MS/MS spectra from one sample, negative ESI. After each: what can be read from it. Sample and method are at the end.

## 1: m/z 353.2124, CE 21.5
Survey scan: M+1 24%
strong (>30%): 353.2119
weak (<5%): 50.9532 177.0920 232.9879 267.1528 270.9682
Best ion formula, uncertain: C23H29O3-. RT 30.2 min.

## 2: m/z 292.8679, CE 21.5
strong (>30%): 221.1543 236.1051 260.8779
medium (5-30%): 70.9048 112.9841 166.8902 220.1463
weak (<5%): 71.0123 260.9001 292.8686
Reads as inorganic or metal-containing ion. This scan alone may not settle the call. The spectrum may be mixed. RT 30.2 min.

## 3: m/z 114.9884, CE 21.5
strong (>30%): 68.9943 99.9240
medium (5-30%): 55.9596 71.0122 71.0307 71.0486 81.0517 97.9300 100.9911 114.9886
Reads as inorganic or metal-containing ion. This scan alone may not settle the call. The spectrum may be mixed. RT 30.2 min.

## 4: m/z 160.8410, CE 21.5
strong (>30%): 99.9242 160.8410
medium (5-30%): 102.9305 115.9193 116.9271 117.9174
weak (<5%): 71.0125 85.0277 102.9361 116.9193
Reads as inorganic or metal-containing ion. The spectrum may be mixed. RT 30.2 min.

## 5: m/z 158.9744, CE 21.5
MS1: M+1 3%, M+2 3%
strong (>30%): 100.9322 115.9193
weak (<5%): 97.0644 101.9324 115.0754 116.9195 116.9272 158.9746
Reads as inorganic or metal-containing ion. RT 30.3 min.

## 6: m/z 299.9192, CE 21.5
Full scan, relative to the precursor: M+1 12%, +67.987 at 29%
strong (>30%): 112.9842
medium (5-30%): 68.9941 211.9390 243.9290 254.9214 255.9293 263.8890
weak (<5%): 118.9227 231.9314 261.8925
Reads as inorganic or metal-containing ion. RT 30.3 min.

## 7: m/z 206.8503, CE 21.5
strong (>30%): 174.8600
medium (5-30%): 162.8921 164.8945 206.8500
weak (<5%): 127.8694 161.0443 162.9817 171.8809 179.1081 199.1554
Reads as inorganic or metal-containing ion. The spectrum may be mixed. RT 30.3 min.

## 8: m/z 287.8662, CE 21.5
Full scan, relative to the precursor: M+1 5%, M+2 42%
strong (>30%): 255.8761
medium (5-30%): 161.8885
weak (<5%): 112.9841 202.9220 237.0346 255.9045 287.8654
Reads as inorganic or metal-containing ion. This scan alone may not settle the call. RT 30.3 min.

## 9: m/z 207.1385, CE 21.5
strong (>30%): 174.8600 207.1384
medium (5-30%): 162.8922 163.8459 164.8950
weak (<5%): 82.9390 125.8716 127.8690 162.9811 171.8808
Reads as inorganic or metal-containing ion. The spectrum may be mixed. RT 30.3 min.

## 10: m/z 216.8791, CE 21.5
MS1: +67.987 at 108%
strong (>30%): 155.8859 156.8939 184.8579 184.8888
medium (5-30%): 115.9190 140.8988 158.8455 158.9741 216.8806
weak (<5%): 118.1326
Reads as inorganic or metal-containing ion. RT 30.3 min.

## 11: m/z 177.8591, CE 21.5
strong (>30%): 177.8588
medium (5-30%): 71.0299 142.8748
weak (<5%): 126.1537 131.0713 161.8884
Reads as inorganic or metal-containing ion. This scan alone may not settle the call. RT 30.3 min.

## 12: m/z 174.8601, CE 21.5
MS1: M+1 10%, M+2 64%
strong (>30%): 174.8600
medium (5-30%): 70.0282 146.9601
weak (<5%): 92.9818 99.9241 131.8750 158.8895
Reads as inorganic or metal-containing ion. RT 30.3 min.

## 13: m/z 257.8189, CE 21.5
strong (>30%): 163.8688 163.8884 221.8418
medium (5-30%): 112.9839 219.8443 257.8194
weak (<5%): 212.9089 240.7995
Reads as inorganic or metal-containing ion. RT 30.3 min.

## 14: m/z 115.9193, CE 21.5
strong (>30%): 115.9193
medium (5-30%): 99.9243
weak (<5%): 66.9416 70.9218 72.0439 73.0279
Reads as inorganic or metal-containing ion. RT 30.3 min.

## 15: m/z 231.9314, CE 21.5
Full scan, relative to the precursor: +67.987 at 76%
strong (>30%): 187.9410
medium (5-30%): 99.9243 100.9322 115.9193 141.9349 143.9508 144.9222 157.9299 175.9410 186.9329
Reads as inorganic or metal-containing ion. RT 30.3 min.

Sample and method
Organism: Solanum lycopersicum
Mass spectrometer: Thermo Q Exactive Plus Orbitrap
Sample: material: roots; method: C30 reversed phase, negative mode; treatment: hypoxia (48 h waterlogging); strain: Moneymaker; extract: isopropanol/chloroform/methanol lipid extraction; chromatography: Reversed phase; Thermo Accucore C30 (150 x 2.1mm,2.6um)
Project: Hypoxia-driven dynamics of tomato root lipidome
